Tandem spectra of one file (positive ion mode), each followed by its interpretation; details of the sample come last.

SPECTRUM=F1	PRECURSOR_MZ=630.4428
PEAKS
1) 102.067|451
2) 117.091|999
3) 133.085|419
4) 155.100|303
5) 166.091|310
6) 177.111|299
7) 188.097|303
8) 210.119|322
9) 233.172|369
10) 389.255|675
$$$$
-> Unassigned. Eluted at 505 s.

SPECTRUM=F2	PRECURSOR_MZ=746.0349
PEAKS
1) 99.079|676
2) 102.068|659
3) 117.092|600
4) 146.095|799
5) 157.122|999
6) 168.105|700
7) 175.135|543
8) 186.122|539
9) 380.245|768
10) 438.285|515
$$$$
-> Small ions: 117.092 C6H13O2+. Eluted at 618 s.

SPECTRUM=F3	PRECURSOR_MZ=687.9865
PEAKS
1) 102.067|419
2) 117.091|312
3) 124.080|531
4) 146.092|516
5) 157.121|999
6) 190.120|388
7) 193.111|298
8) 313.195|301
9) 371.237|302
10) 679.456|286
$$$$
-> Unknown. Eluted at 591 s.

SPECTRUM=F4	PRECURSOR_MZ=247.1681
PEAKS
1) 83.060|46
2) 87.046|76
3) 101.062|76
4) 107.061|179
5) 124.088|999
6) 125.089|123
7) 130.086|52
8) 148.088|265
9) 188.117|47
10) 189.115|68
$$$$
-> Best ion formula, uncertain: C16H23O2+. Estimated probability 0.78. Eluted at 520 s.

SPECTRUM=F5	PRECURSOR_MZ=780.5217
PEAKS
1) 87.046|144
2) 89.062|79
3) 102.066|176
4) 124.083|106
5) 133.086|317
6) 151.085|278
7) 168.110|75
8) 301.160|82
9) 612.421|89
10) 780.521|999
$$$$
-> Small ions: 87.046 C4H7O2+. Eluted at 508 s.

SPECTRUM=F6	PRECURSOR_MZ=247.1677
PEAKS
1) 101.060|214 <C5H9O2+>
2) 107.059|219
3) 124.089|999
4) 125.089|127
5) 130.086|138
6) 148.088|586
7) 163.098|174
8) 165.113|351
9) 172.097|147
10) 181.180|128
$$$$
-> Best ion formula, uncertain: C16H23O2+. A better scan would help confirm this. Estimated probability 0.85. Eluted at 614 s.

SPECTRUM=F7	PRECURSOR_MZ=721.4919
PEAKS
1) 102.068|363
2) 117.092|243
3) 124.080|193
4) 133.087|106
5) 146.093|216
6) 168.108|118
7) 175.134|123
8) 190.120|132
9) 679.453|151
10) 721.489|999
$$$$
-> Unassigned. Eluted at 531 s.

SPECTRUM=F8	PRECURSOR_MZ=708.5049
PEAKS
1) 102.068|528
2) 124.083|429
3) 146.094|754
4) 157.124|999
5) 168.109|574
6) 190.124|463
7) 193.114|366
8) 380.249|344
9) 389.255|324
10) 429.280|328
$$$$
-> Small ions: 157.124 C9H17O2+. Eluted at 605 s.

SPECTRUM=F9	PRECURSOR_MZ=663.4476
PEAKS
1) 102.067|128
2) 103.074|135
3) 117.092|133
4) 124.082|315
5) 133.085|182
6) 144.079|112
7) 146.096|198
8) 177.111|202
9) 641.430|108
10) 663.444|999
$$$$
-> Small ions: 117.092 C6H13O2+. Eluted at 504 s.

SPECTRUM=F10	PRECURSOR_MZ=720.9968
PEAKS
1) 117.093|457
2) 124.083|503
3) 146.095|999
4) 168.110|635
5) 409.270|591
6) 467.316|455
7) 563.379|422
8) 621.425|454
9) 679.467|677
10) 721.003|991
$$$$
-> Small ions: 117.093 C6H13O2+. Eluted at 605 s.

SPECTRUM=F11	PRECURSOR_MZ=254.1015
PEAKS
1) 87.045|710 <C4H7O2+>
2) 88.049|116
3) 102.064|88
4) 107.061|120
5) 112.078|310
6) 120.081|179 <C8H10N+>
7) 122.090|89
8) 172.098|999 <C8H14NO3+ (C4H2O2 lost)>
9) 173.100|206
10) 194.081|96 <C10H12NO3+ (C2H4O2 lost)>
$$$$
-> Likely formula C12H15NO5 ([M+H]+, ion C12H16NO5+). A better scan would help confirm this. Estimated probability 0.72. Eluted at 526 s.

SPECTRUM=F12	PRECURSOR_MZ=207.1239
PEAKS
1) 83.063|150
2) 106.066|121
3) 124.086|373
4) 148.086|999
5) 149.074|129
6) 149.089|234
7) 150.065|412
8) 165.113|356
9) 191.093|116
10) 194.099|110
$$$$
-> Best ion formula, uncertain: C10H15N4O+. This spectrum alone may not be enough to confirm it. Eluted at 587 s.

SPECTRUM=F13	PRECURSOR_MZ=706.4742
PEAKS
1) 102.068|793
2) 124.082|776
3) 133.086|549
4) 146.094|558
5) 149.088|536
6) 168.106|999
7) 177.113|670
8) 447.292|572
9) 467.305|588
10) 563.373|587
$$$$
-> Unassigned. Eluted at 575 s.

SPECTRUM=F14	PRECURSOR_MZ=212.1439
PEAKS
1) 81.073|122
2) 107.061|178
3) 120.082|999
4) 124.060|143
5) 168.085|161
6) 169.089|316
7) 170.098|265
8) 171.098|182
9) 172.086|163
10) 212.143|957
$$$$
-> Likely formula C15H17N ([M+H]+, ion C15H18N+). Much of the strong signal is not assigned to this ion. Eluted at 550 s.

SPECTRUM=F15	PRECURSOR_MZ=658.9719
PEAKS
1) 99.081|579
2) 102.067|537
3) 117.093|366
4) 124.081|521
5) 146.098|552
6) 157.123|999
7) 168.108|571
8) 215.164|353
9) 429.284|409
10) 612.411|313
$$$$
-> Small ions: 157.123 C9H17O2+, 146.098 C10H12N+. Eluted at 577 s.

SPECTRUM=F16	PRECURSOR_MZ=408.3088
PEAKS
1) 164.105|241
2) 178.119|117
3) 179.130|197
4) 192.138|202 <C12H18NO+>
5) 206.151|176
6) 248.162|128
7) 250.179|999 <C15H24NO2+>
8) 251.183|163
9) 266.174|273 <C15H24NO3+>
10) 283.170|115
$$$$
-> Best ion formula, uncertain: C24H42NO4+. A better scan would help confirm this. Estimated probability 0.61. Eluted at 513 s.

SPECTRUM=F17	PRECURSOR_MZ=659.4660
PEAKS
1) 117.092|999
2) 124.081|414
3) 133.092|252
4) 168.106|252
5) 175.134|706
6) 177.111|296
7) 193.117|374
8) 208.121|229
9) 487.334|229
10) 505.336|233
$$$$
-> Unassigned. Eluted at 523 s.

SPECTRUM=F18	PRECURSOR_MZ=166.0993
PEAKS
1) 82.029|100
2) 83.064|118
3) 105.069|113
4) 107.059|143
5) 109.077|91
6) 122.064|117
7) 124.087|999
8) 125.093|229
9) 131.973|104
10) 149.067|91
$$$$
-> Small ions: 109.077 C6H9N2+, 82.029 C4H4NO+. Eluted at 613 s.

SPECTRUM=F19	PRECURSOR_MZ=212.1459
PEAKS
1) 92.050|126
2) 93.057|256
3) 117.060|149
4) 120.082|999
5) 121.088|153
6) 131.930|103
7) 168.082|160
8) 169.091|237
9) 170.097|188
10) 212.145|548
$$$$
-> Small ions: 170.097 C12H12N+, 120.082 C8H10N+. Tentative formulas, best first: C12H22NS+ 0.19. Eluted at 605 s.

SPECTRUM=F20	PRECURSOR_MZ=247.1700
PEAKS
1) 83.063|59
2) 87.045|40 <C4H7O2+>
3) 101.058|42
4) 107.062|165
5) 124.089|999
6) 125.093|83
7) 148.089|335
8) 149.088|47
9) 149.103|83
10) 165.115|104
$$$$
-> The ion is C16H23O2+. A better scan would help confirm this. Estimated probability 0.94. Eluted at 552 s.

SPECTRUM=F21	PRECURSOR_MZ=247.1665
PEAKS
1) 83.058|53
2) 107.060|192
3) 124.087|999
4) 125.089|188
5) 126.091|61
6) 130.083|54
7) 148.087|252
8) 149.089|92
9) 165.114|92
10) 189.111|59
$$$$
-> Best ion formula, uncertain: C11H23N2O4+. A better scan would help confirm this. Much of the strong signal is not assigned to this ion. Eluted at 582 s.

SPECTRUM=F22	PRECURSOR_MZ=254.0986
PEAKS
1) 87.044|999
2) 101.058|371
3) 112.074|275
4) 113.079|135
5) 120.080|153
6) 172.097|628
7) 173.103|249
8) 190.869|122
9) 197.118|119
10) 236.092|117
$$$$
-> Small ions: 87.044 C4H7O2+. Eluted at 592 s.

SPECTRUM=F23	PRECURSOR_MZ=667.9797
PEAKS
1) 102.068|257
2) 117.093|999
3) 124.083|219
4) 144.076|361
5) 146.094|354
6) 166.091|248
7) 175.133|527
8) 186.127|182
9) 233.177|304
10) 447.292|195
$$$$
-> Small ions: 144.076 C5H10N3O2+, 117.093 C6H13O2+. Eluted at 522 s.

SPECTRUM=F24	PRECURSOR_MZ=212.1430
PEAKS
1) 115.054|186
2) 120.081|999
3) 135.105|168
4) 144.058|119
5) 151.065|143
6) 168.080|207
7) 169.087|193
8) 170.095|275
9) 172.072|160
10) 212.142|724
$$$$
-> Tentative formulas, best first: C15H18N+ 0.69. Top candidate: [M+H]+ of C15H17N. Under C15H18N+: fragment formulas: 120.081 C8H10N+, 115.054 C9H7+. Eluted at 559 s.

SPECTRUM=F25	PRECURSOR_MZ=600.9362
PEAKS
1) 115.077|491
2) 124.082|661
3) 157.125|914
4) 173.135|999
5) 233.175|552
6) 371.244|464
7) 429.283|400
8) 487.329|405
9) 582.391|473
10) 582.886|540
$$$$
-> Small ions: 115.077 C6H11O2+. Eluted at 552 s.

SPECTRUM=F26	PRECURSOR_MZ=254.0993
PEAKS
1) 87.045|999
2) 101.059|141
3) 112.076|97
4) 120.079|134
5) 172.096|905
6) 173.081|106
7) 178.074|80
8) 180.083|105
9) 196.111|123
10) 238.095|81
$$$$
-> Small ions: 87.045 C4H7O2+. Eluted at 558 s.

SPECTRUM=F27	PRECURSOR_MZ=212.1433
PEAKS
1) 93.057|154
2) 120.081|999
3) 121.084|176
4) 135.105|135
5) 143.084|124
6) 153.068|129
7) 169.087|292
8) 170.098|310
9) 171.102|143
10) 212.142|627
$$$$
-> Likely formula C15H17N ([M+H]+, ion C15H18N+). Eluted at 574 s.

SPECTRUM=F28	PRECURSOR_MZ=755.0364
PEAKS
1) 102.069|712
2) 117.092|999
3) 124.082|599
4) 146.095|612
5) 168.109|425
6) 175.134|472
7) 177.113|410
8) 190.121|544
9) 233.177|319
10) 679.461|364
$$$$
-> Unknown. Eluted at 563 s.

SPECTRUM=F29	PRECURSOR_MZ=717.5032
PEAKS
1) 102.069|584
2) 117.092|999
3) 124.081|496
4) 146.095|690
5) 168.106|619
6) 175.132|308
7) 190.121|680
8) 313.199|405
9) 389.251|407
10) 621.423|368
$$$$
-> Small ions: 117.092 C6H13O2+. Eluted at 549 s.

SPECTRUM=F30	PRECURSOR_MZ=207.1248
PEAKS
1) 83.060|223 <C4H7N2+>
2) 95.059|117 <C5H7N2+>
3) 97.092|118
4) 124.087|599 <C6H10N3+ (C4H5NO lost)>
5) 125.087|131
6) 148.087|999 <C8H10N3+ (C2H5NO lost)>
7) 149.086|162
8) 150.066|314 <C7H8N3O+ (C3H7N lost)>
9) 161.104|117
10) 165.114|344 <C8H13N4+ (C2H2O lost)>
$$$$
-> Best ion formula, uncertain: C10H15N4O+. Estimated probability 0.53. Eluted at 621 s.

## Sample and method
Organism: Bacillus pumilus with Zea mays
MS platform: maXis
Preparation in this study: Rhizosphere extracted with 80% methanol; maXis QTOF, C18 column, positive mode, 5 µL injection.
Study design: Bacillus subtilis and Bacillus pumilus were inoculated with maize seed coat in soil and agar, and the rhizosphere was extracted with 80% methanol. The design compares inoculated samples with an LB-only control and soil-and-agar background.
Treatment: Bacillus pumilus inoculation
Method: C18 column, positive mode, maXis
Extract: 80% methanol
Material: maize rhizosphere
Project: 2015 10 05 BacilliInteractions
Accession: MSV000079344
